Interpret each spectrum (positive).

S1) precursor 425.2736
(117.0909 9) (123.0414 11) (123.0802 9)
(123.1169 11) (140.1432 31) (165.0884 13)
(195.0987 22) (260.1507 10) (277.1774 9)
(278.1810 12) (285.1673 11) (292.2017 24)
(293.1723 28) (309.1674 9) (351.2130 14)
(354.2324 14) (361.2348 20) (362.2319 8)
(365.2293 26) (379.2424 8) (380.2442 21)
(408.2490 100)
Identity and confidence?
Neutral losses: NH3 to 408.2490. By mass alone: 140.1432 C9H18N+, 123.1169 C9H15+. Candidate ion formulas, none certain: C21H37N4O5+ 0.40; C19H38N4NaO5+ 0.11. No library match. RT = 6.3 min

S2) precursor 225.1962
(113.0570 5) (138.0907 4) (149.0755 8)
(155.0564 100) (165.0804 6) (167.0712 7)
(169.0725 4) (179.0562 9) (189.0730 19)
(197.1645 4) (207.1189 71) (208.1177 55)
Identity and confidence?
Tentative composition C13H25N2O+. A better scan would help confirm this. Some main peaks are unassigned, so the spectrum may be mixed. RT = 6.4 min

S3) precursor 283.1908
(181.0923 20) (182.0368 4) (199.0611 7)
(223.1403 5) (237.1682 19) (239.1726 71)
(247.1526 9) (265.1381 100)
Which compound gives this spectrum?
Tentative composition C16H27O4+. A better scan would help confirm this. Some main peaks are unassigned, so the spectrum may be mixed. RT = 6.4 min

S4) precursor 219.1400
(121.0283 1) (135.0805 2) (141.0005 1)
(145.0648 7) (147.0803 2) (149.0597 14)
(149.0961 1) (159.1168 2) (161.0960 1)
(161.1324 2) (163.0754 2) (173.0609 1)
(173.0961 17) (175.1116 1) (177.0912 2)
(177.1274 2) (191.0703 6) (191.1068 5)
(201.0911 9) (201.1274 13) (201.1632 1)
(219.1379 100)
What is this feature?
C14H19O2+; most likely C14H18O2 as [M+H]+. No structure assigned. RT = 6.4 min.
Peak assignments: 219.1379 C14H19O2+ (precursor) | 201.1274 C14H17O+ loss of H2O | 191.1068 C12H15O2+ loss of C2H4 | 177.1274 C12H17O+ loss of C2H2O | 177.0912 C11H13O2+ loss of C3H6 | 175.1116 C12H15O+ loss of C2H4O | 173.0961 C12H13O+ loss of C2H6O | 163.0754 C10H11O2+ loss of C4H8 | 161.1324 C12H17+ loss of C2H2O2 | 161.0960 C11H13O+ loss of C3H6O | 159.1168 C12H15+ loss of C2H4O2 | 149.0961 C10H13O+ loss of C4H6O | 149.0597 C9H9O2+ loss of C5H10 | 147.0803 C10H11O+ loss of C4H8O | 145.0648 C10H9O+ loss of C4H10O | 135.0805 C9H11O+ loss of C5H8O | 121.0283 C7H5O2+ loss of C7H14

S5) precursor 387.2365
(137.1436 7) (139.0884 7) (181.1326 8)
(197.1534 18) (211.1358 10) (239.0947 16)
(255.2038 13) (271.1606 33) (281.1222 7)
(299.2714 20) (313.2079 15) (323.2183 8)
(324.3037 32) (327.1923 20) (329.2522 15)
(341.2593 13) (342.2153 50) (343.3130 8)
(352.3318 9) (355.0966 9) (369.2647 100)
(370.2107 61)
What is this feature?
Neutral losses: NH3 to 370.2107, CH3NO to 342.2153. No formula scored well. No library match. RT = 6.5 min

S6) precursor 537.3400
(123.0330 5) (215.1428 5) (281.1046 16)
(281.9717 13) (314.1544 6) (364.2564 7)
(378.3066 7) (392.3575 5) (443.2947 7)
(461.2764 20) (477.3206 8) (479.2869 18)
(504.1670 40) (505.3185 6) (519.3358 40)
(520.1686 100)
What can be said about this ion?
Reads as siloxane background ion. A better scan would help confirm this. RT = 6.5 min

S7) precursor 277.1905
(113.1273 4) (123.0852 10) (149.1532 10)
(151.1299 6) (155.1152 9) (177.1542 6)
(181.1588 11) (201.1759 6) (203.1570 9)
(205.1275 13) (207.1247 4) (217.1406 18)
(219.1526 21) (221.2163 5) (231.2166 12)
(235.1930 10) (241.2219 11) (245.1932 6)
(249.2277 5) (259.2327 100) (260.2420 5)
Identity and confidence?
Tentative composition C16H25N2O2+. A better scan would help confirm this. Some main peaks are unassigned, so the spectrum may be mixed. RT = 6.5 min

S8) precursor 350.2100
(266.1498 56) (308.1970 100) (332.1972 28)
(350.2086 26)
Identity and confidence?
C18H28N3O4+; most likely C18H27N3O4 as [M+H]+. No structure assigned. RT = 6.6 min.
Peak assignments: 350.2086 C18H28N3O4+ (precursor) | 332.1972 C18H26N3O3+ loss of H2O | 308.1970 C16H26N3O3+ loss of C2H2O | 266.1498 C13H20N3O3+ loss of C5H8O

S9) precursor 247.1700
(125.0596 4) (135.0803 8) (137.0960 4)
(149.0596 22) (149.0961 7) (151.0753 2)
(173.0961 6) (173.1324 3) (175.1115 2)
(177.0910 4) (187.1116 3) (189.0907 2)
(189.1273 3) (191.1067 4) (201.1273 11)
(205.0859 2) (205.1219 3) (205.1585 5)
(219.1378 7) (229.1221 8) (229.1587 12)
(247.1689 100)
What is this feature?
C16H23O2+; most likely C16H22O2 as [M+H]+. No structure assigned. RT = 6.6 min.
Peak assignments: 247.1689 C16H23O2+ (precursor) | 229.1587 C16H21O+ loss of H2O | 219.1378 C14H19O2+ loss of C2H4 | 205.1585 C14H21O+ loss of C2H2O | 205.1219 C13H17O2+ loss of C3H6 | 201.1273 C14H17O+ loss of C2H6O | 191.1067 C12H15O2+ loss of C4H8 | 189.1273 C13H17O+ loss of C3H6O | 189.0907 C12H13O2+ loss of C4H10 | 187.1116 C13H15O+ loss of C3H8O | 177.0910 C11H13O2+ loss of C5H10 | 175.1115 C12H15O+ loss of C4H8O | 173.1324 C13H17+ loss of C3H6O2 | 173.0961 C12H13O+ loss of C4H10O | 151.0753 C9H11O2+ loss of C7H12 | 149.0961 C10H13O+ loss of C6H10O | 149.0596 C9H9O2+ loss of C7H14 | 137.0960 C9H13O+ loss of C7H10O | 135.0803 C9H11O+ loss of C7H12O | 125.0596 C7H9O2+ loss of C9H14

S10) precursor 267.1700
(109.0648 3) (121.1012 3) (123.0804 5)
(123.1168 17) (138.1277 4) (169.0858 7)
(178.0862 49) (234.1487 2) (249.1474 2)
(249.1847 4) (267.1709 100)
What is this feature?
C14H23N2O3+; most likely C14H22N2O3 as [M+H]+. No structure assigned. RT = 6.6 min.
Peak assignments: 267.1709 C14H23N2O3+ (precursor) | 178.0862 C10H12NO2+ loss of C4H11NO | 169.0858 C9H13O3+ loss of C5H10N2 | 138.1277 C9H16N+ loss of C5H7NO3 | 123.1168 C9H15+ loss of C5H8N2O3 | 123.0804 C8H11O+ loss of C6H12N2O2 | 121.1012 C9H13+ loss of C5H10N2O3 | 109.0648 C7H9O+ loss of C7H14N2O2
Candidates for C14H22N2O3 [M+H]+, with the chance of each: CC1(C)CC(NC(=O)c2ccco2)CC(C)(C)N1O: 22% | CC1(C)CC(N2CC(=O)C=CC2=O)CC(C)(C)N1O: 7% | none of these: 71%

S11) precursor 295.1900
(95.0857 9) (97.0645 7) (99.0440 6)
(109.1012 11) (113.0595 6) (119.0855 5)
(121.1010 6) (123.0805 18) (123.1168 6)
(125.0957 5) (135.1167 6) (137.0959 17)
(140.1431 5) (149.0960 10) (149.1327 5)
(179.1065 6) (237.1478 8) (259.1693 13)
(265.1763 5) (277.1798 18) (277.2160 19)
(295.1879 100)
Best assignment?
Ion formula C17H27O4+; adduct and structure open. RT = 6.6 min.
Peak assignments: 295.1879 C17H27O4+ (precursor) | 277.1798 C17H25O3+ loss of H2O | 259.1693 C17H23O2+ loss of 2 H2O | 237.1478 C14H21O3+ loss of C3H6O | 179.1065 C11H15O2+ loss of C6H12O2 | 149.1327 C11H17+ loss of C6H10O4 | 149.0960 C10H13O+ loss of C7H14O3 | 137.0959 C9H13O+ loss of C8H14O3 | 135.1167 C10H15+ loss of C7H12O4 | 125.0957 C8H13O+ loss of C9H14O3 | 123.1168 C9H15+ loss of C8H12O4 | 123.0805 C8H11O+ loss of C9H16O3 | 121.1010 C9H13+ loss of C8H14O4 | 119.0855 C9H11+ loss of C8H16O4 | 113.0595 C6H9O2+ loss of C11H18O2 | 109.1012 C8H13+ loss of C9H14O4 | 99.0440 C5H7O2+ loss of C12H20O2 | 97.0645 C6H9O+ loss of C11H18O3 | 95.0857 C7H11+

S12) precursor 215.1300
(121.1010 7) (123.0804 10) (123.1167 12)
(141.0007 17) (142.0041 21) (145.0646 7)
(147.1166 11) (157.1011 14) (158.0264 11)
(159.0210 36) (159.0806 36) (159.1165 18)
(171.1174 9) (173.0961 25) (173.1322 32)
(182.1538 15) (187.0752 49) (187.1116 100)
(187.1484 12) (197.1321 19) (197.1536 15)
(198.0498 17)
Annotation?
By mass alone: 173.1322 C13H17+, 171.1174 C13H15+, 159.1165 C12H15+, 157.1011 C12H13+, 147.1166 C11H15+, 123.1167 C9H15+, 121.1010 C9H13+. No formula scored well. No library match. RT = 6.7 min

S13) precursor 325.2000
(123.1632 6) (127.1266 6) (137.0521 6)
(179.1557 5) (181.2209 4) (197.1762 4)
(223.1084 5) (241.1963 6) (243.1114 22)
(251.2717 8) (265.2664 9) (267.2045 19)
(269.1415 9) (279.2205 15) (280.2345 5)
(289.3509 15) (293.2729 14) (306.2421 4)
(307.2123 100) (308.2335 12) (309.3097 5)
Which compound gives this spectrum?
Tentative composition C18H29O5+. A better scan would help confirm this. Some main peaks are unassigned, so the spectrum may be mixed. RT = 6.8 min

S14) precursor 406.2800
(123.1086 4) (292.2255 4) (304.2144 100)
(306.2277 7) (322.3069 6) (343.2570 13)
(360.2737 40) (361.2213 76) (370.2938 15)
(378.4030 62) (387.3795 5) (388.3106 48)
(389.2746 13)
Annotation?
Neutral losses: C2H7N to 361.2213, CH2O2 to 360.2737. No formula scored well. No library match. RT = 6.9 min

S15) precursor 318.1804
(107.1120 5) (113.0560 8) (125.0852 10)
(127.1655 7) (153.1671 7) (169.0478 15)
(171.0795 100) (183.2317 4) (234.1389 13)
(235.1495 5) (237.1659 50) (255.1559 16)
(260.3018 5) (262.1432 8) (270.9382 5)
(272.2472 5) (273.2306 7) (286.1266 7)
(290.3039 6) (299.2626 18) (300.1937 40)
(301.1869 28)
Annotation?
Tentative composition C17H24N3O3+. RT = 6.9 min

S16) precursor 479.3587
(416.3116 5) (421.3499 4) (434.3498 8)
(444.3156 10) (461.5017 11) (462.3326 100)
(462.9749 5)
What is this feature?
Tentative composition C26H47N4O4+. RT = 6.9 min.
Peak assignments: 462.3326 C26H44N3O4+ loss of NH3

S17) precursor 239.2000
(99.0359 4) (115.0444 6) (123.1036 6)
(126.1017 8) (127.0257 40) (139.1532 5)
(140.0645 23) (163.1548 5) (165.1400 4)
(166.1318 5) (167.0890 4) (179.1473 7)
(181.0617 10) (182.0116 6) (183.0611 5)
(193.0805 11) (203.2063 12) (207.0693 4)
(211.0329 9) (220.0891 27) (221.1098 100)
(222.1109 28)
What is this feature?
Tentative composition C15H27O2+. Some main peaks are unassigned, so the spectrum may be mixed. RT = 6.9 min

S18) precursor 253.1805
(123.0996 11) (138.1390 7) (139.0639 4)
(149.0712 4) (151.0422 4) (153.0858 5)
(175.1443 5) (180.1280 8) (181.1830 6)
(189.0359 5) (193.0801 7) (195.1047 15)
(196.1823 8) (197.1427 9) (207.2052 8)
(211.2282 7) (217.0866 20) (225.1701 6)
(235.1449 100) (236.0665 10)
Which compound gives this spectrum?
Ion formula C15H25O3+; adduct and structure open. A better scan would help confirm this. Some main peaks are unassigned, so the spectrum may be mixed. RT = 6.9 min

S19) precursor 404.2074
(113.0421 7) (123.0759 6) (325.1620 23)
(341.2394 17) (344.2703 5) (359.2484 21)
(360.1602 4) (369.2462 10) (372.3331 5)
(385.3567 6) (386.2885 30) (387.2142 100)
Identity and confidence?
Tentative composition C22H30NO6+. A better scan would help confirm this. Some main peaks are unassigned, so the spectrum may be mixed. RT = 6.9 min

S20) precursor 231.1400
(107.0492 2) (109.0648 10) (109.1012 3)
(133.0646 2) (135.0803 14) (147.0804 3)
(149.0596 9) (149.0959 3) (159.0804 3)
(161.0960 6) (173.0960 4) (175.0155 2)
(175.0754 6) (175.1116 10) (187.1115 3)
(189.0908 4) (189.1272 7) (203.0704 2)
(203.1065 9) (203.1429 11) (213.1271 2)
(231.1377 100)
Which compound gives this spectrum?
C15H19O2+; most likely C15H18O2 as [M+H]+. No structure assigned. RT = 7.0 min.
Peak assignments: 231.1377 C15H19O2+ (precursor) | 213.1271 C15H17O+ loss of H2O | 203.1429 C14H19O+ loss of CO | 203.1065 C13H15O2+ loss of C2H4 | 189.1272 C13H17O+ loss of C2H2O | 189.0908 C12H13O2+ loss of C3H6 | 187.1115 C13H15O+ loss of C2H4O | 175.1116 C12H15O+ loss of C3H4O | 175.0754 C11H11O2+ loss of C4H8 | 173.0960 C12H13O+ loss of C3H6O | 161.0960 C11H13O+ loss of C4H6O | 159.0804 C11H11O+ loss of C4H8O | 149.0959 C10H13O+ loss of C5H6O | 149.0596 C9H9O2+ loss of C6H10 | 147.0804 C10H11O+ loss of C5H8O | 135.0803 C9H11O+ loss of C6H8O | 133.0646 C9H9O+ loss of C6H10O | 109.1012 C8H13+ loss of C7H6O2 | 109.0648 C7H9O+ loss of C8H10O | 107.0492 C7H7O+ loss of C8H12O

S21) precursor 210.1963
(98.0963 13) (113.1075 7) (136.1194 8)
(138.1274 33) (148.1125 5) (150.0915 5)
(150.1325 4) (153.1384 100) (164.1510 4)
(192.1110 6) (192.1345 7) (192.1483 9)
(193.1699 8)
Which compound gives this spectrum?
C12H24N3+; most likely C12H23N3 as [M+H]+. No structure assigned. RT = 7.0 min.
Peak assignments: 193.1699 C12H21N2+ loss of NH3 | 153.1384 C9H17N2+ loss of C3H7N | 138.1274 C9H16N+ loss of C3H8N2 | 113.1075 C6H13N2+ loss of C6H11N | 98.0963 C6H12N+ loss of C6H12N2

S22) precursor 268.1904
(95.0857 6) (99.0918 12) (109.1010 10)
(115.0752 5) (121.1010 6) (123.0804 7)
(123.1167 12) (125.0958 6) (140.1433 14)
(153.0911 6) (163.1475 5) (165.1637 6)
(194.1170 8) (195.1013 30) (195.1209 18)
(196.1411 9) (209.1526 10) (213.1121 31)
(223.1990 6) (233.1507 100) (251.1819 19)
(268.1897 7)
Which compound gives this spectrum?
Ion formula C15H26NO3+; adduct and structure open. A better scan would help confirm this. RT = 7.0 min

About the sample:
Organism or sample type: Homo sapiens
Instrument: LTQ Orbitrap Velos
Run details: time: 0 h; material: primary human airway epithelial cells; treatment: mock infection; method: lipidomics LC-MS/MS positive mode, HSS T3 column, LTQ Orbitrap Velos
Study: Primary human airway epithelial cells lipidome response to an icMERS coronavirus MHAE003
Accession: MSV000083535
